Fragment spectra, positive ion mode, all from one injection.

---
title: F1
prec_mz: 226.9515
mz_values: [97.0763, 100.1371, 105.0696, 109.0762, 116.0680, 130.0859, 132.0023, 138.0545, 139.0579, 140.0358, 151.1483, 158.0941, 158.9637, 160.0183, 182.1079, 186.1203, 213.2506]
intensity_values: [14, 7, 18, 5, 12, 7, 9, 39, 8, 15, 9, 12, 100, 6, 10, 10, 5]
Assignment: Not annotated. RT 91 s.

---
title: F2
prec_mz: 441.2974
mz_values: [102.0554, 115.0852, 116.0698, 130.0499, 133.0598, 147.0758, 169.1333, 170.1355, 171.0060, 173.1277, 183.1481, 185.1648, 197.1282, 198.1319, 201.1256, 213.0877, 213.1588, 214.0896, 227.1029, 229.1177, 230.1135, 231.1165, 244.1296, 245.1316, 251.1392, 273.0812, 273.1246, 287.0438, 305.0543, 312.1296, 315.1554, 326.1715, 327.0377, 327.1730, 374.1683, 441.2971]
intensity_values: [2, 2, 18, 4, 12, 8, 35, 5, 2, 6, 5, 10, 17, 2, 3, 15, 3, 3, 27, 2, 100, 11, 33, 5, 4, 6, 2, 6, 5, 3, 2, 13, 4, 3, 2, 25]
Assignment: Low-mass fragments fit 169.1333 C9H17N2O+, 116.0698 C5H10NO2+. RT 93 s.

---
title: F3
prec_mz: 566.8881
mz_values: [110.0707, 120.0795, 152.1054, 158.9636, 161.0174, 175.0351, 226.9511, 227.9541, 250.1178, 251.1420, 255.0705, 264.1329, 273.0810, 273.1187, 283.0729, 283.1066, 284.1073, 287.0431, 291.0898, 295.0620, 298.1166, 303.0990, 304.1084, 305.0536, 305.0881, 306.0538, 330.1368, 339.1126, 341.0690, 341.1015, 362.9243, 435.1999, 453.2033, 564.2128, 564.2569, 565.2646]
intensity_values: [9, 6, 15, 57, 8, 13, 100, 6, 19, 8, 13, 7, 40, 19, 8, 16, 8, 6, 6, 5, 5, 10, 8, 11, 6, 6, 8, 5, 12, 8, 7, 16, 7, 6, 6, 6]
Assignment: Likely inorganic or metal-containing ion. A better scan would help confirm this. RT 95 s.

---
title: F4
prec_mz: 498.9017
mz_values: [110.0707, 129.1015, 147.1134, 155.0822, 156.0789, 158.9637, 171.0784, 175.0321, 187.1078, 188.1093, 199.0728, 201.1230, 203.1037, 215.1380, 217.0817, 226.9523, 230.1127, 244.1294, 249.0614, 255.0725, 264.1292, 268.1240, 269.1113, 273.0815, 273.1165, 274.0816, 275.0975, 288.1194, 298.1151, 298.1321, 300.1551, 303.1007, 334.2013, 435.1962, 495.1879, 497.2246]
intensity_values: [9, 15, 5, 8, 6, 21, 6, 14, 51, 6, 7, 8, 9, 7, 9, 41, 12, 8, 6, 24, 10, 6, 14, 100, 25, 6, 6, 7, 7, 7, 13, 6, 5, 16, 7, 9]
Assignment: Likely inorganic or metal-containing ion. A better scan would help confirm this. RT 95 s.

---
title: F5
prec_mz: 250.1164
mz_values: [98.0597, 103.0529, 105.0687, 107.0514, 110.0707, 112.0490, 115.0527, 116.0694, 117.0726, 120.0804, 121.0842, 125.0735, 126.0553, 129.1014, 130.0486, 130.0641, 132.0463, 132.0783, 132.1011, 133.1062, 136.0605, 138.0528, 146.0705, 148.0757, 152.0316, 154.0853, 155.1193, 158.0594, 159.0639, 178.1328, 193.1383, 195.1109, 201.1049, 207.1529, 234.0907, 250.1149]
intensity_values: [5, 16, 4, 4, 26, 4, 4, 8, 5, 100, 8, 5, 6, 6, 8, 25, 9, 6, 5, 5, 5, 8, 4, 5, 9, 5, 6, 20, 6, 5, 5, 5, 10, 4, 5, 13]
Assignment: Low-mass fragments fit 130.0641 C9H8N+, 130.0486 C5H8NO3+, 120.0804 C8H10N+, 116.0694 C5H10NO2+. Possible markers: 130.0641 (indole methylene), 120.0804 (phenylalanine immonium). RT 97 s.

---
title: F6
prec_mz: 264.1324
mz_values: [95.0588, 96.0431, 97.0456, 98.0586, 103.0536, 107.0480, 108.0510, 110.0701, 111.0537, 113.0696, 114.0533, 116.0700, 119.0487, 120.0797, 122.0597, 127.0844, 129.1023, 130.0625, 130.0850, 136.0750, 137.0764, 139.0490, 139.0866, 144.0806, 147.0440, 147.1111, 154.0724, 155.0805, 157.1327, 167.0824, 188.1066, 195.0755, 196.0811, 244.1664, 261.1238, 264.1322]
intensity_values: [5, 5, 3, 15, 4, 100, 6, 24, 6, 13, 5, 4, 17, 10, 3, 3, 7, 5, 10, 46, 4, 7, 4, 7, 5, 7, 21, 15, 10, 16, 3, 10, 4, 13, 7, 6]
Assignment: Low-mass fragments fit 144.0806 C10H10N+, 139.0490 C6H7N2O2+, 120.0797 C8H10N+, 113.0696 C5H9N2O+. RT 99 s.

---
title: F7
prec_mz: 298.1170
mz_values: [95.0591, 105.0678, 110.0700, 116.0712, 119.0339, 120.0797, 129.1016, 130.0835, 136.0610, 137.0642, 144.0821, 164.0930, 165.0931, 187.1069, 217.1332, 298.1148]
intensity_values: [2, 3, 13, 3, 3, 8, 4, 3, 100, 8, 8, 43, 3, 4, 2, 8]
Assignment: Low-mass fragments fit 120.0797 C8H10N+, 110.0700 C5H8N3+. RT 99 s.

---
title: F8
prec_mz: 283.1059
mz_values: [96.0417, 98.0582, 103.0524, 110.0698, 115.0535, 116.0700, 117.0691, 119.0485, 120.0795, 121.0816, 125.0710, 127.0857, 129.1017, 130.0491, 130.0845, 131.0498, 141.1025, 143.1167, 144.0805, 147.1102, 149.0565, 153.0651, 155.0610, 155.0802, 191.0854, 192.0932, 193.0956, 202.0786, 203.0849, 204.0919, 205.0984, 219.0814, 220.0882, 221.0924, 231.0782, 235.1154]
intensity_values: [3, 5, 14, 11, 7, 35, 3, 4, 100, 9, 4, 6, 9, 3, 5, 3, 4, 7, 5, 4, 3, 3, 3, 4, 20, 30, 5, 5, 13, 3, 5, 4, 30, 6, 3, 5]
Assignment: [M+Na]+ of C14H16N2O3; probably cyclo(tyrosyl-prolyl), O=C1NC(Cc2ccc(O)cc2)C(=O)N2CCCC12 or a near isomer. This ion alone may not settle the call. RT 100 s.
Peak assignments: 98.0582: C3H9NNaO+ loss of C11H7NO2 | 103.0524: C8H7+ loss of C6H9N2NaO3 | 115.0535: C9H7+ loss of C5H9N2NaO3 | 116.0700: C5H10NO2+ loss of C9H6NNaO | 119.0485: C8H7O+ loss of C6H9N2NaO2 | 120.0795: C8H10N+ loss of C6H6NNaO3 | 127.0857: C6H11N2O+ loss of C8H5NaO2 | 130.0845: C6H12NO2+ loss of C8H4NNaO | 144.0805: C10H10N+ loss of C4H6NNaO3

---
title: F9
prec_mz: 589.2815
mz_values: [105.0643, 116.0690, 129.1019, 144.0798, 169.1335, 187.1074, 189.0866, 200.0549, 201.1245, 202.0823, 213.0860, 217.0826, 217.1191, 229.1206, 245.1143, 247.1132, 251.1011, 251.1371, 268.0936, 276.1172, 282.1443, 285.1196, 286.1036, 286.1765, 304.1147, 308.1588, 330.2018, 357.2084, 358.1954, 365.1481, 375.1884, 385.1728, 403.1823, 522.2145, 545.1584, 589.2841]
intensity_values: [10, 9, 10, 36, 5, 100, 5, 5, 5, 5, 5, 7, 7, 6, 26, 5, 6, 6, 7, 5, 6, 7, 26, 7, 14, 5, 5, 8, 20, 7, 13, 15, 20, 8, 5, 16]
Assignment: Ion C24H41N6O11+, likely [M+H]+ of C24H40N6O11; structure open. A better scan would help confirm this. RT 101 s.
Peak assignments: 105.0643: C3H9N2O2+ | 116.0690: C5H10NO2+ | 144.0798: C10H10N+ | 169.1335: C9H17N2O+ | 187.1074: C8H15N2O3+ | 217.0826: C9H9N6O+ | 217.1191: C10H13N6+ | 229.1206: C15H17O2+ | 247.1132: C7H15N6O4+ | 251.1371: C13H19N2O3+ | 276.1172: C10H18N3O6+ | 304.1147: C16H18NO5+ | 308.1588: C15H22N3O4+ | 358.1954: C16H28N3O6+ | 375.1884: C20H27N2O5+ | 385.1728: C21H25N2O5+ | 522.2145: C23H32N5O9+ loss of CH9NO2 | 589.2841: C24H41N6O11+ precursor

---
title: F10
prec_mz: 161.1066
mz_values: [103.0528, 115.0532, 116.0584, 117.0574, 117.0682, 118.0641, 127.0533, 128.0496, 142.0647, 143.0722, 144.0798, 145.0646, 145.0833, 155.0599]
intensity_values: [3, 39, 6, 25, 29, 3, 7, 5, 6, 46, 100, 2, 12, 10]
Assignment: Likely Tryptamine, NCCc1c[nH]c2ccccc12 (C10H12N2, [M+H]+). Likely class: Indoles and derivatives. RT 102 s.
Ranked candidates for C10H12N2 [M+H]+: 0.83 Tryptamine, NCCc1c[nH]c2ccccc12 | 0.17 not listed
Peak assignments: 115.0532: C9H7+ loss of CH6N2 | 117.0574: C8H7N+• | 117.0682: C9H9+ loss of CH4N2 | 143.0722: C10H9N+• | 144.0798: C10H10N+ loss of NH3

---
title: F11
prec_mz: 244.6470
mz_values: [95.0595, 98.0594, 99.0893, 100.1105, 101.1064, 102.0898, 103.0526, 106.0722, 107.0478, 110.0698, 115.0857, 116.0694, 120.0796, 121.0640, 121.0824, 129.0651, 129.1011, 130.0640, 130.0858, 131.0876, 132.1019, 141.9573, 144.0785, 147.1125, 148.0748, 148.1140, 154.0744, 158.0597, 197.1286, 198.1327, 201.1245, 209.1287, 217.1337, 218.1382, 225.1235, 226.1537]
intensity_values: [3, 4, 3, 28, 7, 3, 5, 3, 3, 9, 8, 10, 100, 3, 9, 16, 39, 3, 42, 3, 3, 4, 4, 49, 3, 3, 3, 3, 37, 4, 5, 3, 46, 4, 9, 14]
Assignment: No annotation. RT 105 s.

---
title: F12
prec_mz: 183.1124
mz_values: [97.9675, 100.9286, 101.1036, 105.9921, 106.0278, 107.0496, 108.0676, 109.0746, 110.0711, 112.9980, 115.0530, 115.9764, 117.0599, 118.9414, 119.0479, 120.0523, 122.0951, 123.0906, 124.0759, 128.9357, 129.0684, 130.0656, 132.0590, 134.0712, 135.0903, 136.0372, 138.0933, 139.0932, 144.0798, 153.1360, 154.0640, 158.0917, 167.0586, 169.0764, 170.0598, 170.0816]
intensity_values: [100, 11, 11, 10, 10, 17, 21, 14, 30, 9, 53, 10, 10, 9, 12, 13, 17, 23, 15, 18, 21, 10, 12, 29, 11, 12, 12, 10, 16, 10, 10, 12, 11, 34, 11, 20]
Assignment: Losses from the precursor: C2H4O2 to 123.0906. Low-mass fragments fit 135.0903 C8H11N2+, 124.0759 C7H10NO+, 123.0906 C7H11N2+, 122.0951 C8H12N+. RT 110 s.

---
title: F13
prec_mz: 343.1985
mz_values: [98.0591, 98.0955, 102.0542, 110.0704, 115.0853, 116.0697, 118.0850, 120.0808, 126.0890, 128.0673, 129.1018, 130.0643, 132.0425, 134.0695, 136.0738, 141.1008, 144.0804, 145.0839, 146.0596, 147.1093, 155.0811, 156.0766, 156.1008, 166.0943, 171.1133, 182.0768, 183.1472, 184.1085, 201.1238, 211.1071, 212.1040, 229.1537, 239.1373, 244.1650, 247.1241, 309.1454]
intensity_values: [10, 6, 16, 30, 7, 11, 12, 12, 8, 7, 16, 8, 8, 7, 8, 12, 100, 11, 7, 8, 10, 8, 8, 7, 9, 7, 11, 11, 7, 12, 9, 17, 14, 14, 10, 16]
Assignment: Low-mass fragments fit 144.0804 C10H10N+, 130.0643 C9H8N+, 120.0808 C8H10N+, 118.0850 C5H12NO2+, 116.0697 C5H10NO2+, 115.0853 C5H11N2O+, 102.0542 C4H8NO2+, 98.0955 C6H12N+. RT 111 s.

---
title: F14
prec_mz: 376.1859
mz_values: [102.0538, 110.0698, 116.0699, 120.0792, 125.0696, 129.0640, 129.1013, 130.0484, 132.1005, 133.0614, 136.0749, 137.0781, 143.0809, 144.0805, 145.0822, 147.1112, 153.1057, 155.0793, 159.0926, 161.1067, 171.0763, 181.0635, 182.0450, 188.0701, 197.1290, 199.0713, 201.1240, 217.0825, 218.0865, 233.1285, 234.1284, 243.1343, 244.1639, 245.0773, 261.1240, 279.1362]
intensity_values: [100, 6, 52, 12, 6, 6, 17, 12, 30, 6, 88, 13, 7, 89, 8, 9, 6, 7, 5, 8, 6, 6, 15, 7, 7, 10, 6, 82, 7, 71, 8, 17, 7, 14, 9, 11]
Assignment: Ion C19H26N3O5+, likely [M+H]+ of C19H25N3O5; structure open. A better scan would help confirm this. RT 111 s.
Ranked candidates for C19H25N3O5 [M+H]+: 0.35 Pro-Tyr-Pro, O=C(NC(Cc1ccc(O)cc1)C(=O)N1CCCC1C(=O)O)C1CCCN1 | 0.03 Tyr-Pro-Pro, NC(Cc1ccc(O)cc1)C(=O)N1CCCC1C(=O)N1CCCC1C(=O)O | 0.62 not listed
Peak assignments: 102.0538: C4H8NO2+ | 110.0698: C5H8N3+ | 116.0699: C5H10NO2+ | 120.0792: C8H10N+ | 125.0696: C6H9N2O+ | 129.0640: C5H9N2O2+ | 130.0484: C5H8NO3+ | 132.1005: C6H14NO2+ | 136.0749: C8H10NO+ | 143.0809: C6H11N2O2+ | 144.0805: C10H10N+ | 147.1112: C6H15N2O2+ | 161.1067: C10H13N2+ | 171.0763: C7H11N2O3+ | 181.0635: C13H9O+ loss of C6H17N3O4 | 182.0450: C11H6N2O+• | 188.0701: C11H10NO2+ loss of C8H16N2O3 | 199.0713: C8H11N2O4+ loss of C11H15NO | 217.0825: C11H11N3O2+• | 233.1285: C13H17N2O2+ loss of C6H9NO3 | 243.1343: C14H17N3O+• | 244.1639: C11H22N3O3+ loss of C8H4O2 | 245.0773: C12H11N3O3+• | 279.1362: C17H17N3O+•

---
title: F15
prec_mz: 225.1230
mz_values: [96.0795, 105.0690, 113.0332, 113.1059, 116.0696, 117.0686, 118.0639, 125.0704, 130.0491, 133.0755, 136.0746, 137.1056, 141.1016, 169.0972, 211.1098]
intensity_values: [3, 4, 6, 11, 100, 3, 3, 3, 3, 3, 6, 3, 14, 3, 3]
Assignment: Ion C11H17N2O3+, likely [M+H]+ of C11H16N2O3; structure open. RT 115 s.
Peak assignments: 105.0690: C8H9+ loss of C3H8N2O3 | 113.0332: C4H5N2O2+ loss of C7H12O | 113.1059: C6H13N2+ loss of C5H4O3 | 116.0696: C5H10NO2+ loss of C6H7NO | 136.0746: C8H10NO+ loss of C3H7NO2 | 141.1016: C7H13N2O+ loss of C4H4O2

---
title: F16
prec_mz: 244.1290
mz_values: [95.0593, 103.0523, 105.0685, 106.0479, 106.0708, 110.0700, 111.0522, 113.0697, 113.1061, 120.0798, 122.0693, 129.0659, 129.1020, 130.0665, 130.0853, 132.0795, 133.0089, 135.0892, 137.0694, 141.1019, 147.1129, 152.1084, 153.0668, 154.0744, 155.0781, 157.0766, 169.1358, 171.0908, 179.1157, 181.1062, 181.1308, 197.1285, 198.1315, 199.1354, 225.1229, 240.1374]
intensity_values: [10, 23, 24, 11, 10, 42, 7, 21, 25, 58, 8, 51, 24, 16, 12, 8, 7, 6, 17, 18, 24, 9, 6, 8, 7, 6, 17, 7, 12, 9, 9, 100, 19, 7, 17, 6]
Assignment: Ion formula probably C10H18N3O4+. RT 116 s.
Peak assignments: 95.0593: C5H7N2+ loss of C5H11NO4 | 105.0685: C8H9+ loss of C2H9N3O4 | 110.0700: C5H8N3+ loss of C5H10O4 | 113.0697: C5H9N2O+ loss of C5H9NO3 | 113.1061: C6H13N2+ loss of C4H5NO4 | 120.0798: C8H10N+ loss of C2H8N2O4 | 122.0693: C6H8N3+ loss of C4H10O4 | 129.0659: C5H9N2O2+ loss of C5H9NO2 | 130.0853: C6H12NO2+ loss of C4H6N2O2 | 132.0795: C9H10N+ loss of CH8N2O4 | 137.0694: C7H9N2O+ loss of C3H9NO3 | 141.1019: C7H13N2O+ loss of C3H5NO3 | 147.1129: C6H15N2O2+ loss of C4H3NO2

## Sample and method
Source: Photorhabdus or Xenorhabdus
Instrument: impact
Preparation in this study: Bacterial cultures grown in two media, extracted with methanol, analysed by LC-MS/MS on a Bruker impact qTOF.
Method: Bruker impact qTOF LC-MS/MS
Extract: methanol
Material: bacterial culture extract
Title: PhotoXeno Thai screen
